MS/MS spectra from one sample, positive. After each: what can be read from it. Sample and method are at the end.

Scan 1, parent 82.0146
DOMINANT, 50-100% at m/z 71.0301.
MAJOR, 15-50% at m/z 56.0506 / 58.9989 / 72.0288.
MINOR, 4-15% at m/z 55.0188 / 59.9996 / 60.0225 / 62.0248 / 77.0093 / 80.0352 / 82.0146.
No confident formula. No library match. Eluted at 1.4 min.

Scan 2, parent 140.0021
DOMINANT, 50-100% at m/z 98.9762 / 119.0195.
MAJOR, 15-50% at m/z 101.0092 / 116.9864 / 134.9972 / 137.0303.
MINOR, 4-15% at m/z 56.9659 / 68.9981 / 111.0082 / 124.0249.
Likely inorganic or metal-containing ion. A better scan would help confirm this. Eluted at 1.4 min.

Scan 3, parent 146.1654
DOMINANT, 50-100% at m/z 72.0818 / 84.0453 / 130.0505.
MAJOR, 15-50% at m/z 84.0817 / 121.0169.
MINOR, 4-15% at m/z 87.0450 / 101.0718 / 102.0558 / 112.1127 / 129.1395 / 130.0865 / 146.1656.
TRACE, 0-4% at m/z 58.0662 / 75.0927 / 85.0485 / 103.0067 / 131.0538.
Ion formula C7H20N3+; adduct and structure open. Some main peaks are unassigned, so the spectrum may be mixed. Eluted at 1.4 min.

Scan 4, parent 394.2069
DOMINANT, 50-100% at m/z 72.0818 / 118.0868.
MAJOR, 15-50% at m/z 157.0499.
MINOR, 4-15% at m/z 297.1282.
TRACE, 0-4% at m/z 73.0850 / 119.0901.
By mass alone: 118.0868 C5H12NO2+, 72.0818 C4H10N+. Candidate ion formulas, none certain: C17H32NO9+ 0.67. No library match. Eluted at 1.4 min.

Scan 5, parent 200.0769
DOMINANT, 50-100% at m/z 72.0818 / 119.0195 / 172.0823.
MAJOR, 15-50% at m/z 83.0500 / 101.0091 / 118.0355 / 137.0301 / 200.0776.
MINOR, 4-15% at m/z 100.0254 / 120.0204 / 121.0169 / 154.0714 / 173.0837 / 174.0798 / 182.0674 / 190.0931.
Mass differences fit CO to 172.0823, CH2O2 to 154.0714. By mass alone: 83.0500 C5H7O+, 72.0818 C4H10N+. No confident formula. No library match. Eluted at 1.4 min.

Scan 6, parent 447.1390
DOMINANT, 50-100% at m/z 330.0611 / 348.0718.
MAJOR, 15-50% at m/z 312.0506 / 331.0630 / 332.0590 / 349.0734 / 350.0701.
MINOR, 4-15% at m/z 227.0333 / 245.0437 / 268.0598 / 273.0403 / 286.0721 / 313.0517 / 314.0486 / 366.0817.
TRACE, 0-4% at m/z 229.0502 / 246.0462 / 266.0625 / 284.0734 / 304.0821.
Candidate ion formulas, none certain: C21H23N2O9+ 0.20. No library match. Eluted at 1.4 min.

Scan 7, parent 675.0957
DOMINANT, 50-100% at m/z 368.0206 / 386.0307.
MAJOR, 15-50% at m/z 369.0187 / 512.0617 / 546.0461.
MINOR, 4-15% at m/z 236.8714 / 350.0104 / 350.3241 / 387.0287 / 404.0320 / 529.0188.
Candidate ion formulas, none certain: C31H24NaO16+ 0.28. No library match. Eluted at 1.4 min.

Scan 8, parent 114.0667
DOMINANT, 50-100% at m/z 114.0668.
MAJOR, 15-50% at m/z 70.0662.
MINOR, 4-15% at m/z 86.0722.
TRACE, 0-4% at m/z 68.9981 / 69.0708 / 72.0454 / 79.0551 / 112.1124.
Mass differences fit CO to 86.0722. Ion formula C4H8N3O+; adduct and structure open. Eluted at 1.4 min.

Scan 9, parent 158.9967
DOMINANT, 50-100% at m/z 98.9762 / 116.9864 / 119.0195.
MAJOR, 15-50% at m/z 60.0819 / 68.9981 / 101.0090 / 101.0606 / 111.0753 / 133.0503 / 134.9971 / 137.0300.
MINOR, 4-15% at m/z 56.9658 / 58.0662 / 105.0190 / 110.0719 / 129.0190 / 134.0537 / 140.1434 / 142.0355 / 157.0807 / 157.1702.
Mass differences fit C2H2O to 116.9864, C2H4O2 to 98.9762. No confident formula. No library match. Eluted at 1.4 min.

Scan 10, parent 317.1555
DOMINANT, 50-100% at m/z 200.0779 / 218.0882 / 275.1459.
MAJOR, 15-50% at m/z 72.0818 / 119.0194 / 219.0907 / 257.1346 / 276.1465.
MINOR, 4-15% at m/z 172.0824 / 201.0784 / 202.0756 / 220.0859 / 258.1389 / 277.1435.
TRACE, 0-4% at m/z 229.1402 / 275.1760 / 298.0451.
Mass differences fit C2H2O to 275.1459, C2H4O2 to 257.1346. By mass alone: 72.0818 C4H10N+. No confident formula. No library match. Eluted at 1.5 min.

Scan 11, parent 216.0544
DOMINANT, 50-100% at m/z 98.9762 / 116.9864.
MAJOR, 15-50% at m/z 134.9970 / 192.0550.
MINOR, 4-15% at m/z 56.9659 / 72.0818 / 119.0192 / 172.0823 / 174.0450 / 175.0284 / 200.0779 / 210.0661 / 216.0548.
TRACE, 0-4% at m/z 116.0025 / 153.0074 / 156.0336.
Likely calcium adduct ion: CaC7H14NO4+. Eluted at 1.5 min.

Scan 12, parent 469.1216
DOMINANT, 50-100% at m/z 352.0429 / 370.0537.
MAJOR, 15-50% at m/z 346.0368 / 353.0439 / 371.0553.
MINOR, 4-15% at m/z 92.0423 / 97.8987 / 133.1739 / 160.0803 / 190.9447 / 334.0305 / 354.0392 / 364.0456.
Candidate ion formulas, none certain: C21H22N2NaO9+ 0.15. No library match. Eluted at 1.5 min.

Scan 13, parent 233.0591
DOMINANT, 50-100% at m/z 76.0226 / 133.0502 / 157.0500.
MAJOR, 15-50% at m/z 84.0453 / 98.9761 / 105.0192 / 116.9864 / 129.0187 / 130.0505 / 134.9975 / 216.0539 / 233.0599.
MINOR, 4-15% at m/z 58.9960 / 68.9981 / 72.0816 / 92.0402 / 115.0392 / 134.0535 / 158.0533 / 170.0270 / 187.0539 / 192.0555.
Mass differences fit CH2O2 to 187.0539. Tentative composition C8H13N2O4S+. Likely class: Carboxylic acids and derivatives. Eluted at 1.5 min.

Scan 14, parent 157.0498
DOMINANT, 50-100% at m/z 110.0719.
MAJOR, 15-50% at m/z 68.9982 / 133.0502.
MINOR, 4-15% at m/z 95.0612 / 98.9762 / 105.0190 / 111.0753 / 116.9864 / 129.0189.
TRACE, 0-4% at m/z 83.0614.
Tentative composition C7H9O4+. Possibly formed in the source. Some main peaks are unassigned, so the spectrum may be mixed. Eluted at 1.5 min.

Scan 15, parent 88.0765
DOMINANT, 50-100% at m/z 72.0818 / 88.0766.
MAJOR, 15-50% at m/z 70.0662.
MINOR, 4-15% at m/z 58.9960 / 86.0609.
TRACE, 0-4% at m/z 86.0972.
Mass differences fit H2O to 70.0662. Likely formula C4H9NO ([M+H]+, ion C4H10NO+). Eluted at 1.5 min.

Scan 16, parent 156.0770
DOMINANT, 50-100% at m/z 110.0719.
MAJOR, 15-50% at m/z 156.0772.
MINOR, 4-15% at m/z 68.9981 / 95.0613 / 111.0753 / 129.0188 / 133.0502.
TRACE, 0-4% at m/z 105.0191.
Mass differences fit CH2O2 to 110.0719. [M+H]+ of C6H9N3O2, probably histidine, NC(Cc1c[nH]cn1)C(=O)O. Likely class: Carboxylic acids and derivatives. Eluted at 1.5 min.
Ranked candidates for C6H9N3O2 [M+H]+: histidine, NC(Cc1c[nH]cn1)C(=O)O 85% | [2-amino-2-(1H-imidazol-5-yl)ethyl] formate, NC(COC=O)c1cnc[nH]1 4% | none of these 11%

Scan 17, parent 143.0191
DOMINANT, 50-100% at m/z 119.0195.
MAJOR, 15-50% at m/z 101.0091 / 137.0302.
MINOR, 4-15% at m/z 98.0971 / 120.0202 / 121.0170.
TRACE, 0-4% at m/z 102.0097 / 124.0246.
Likely magnesium adduct ion: MgC4H7O4+. Eluted at 1.5 min.

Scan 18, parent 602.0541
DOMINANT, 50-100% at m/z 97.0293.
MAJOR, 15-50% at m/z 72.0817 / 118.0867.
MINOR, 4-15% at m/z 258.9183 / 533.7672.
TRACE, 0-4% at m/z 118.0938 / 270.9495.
By mass alone: 118.0867 C5H12NO2+, 97.0293 C5H5O2+, 72.0817 C4H10N+. No confident formula. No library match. Eluted at 1.5 min.

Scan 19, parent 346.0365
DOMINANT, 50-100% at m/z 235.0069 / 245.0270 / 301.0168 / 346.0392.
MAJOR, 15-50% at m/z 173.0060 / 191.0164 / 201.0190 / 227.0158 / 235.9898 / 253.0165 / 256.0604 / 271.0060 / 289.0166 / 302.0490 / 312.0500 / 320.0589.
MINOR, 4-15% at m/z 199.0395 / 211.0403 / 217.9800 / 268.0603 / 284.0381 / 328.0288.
Mass differences fit H2S to 312.0500, CO2 to 302.0490, CH3NO to 301.0168, C2H5NO2 to 271.0060. No confident formula. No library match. Eluted at 1.5 min.

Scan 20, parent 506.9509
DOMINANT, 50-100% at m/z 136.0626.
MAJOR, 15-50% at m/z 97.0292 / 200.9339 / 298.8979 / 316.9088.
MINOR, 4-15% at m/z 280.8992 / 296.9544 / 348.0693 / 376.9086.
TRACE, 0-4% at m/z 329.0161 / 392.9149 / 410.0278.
Likely metal adduct ion. Eluted at 1.5 min.

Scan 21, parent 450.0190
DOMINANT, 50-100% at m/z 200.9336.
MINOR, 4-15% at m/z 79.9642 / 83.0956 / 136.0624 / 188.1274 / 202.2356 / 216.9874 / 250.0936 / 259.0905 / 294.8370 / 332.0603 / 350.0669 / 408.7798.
[M+Na]+ of C10H15N5O10P2; a weak lead is Adenosine 5'-diphosphate, Nc1ncnc2c1ncn2C1OC(COP(=O)(O)OP(=O)(O)O)C(O)C1O or something close to it. Eluted at 1.6 min.
Ranked candidates for C10H15N5O10P2 [M+Na]+: Adenosine 5'-diphosphate, Nc1ncnc2c1ncn2C1OC(COP(=O)(O)OP(=O)(O)O)C(O)C1O 42% | CC1OC(OP(=O)(O)OP(=O)(O)O)(n2cnc3c(N)ncnc32)C(O)C1O 5% | none of these 53%

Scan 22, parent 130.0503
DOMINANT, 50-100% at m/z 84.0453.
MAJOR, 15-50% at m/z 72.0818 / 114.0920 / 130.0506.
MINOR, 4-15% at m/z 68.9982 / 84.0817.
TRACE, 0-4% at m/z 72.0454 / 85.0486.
Mass differences fit CH2O2 to 84.0453. Tentative composition C5H8NO3+. Eluted at 1.6 min.
Ranked candidates: glutamic acid, NC(CCC(=O)O)C(=O)O as [M+H-H2O]+ 30% | 4-hydroxy-2,3-dihydro-1H-pyrrole-2-carboxylic acid, O=C(O)C1CC(O)=CN1 as [M+H]+ 4% | none of these 66%

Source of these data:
Sample origin: Homo sapiens
Mass spectrometer: Q Exactive
Material: cultured cells
Title: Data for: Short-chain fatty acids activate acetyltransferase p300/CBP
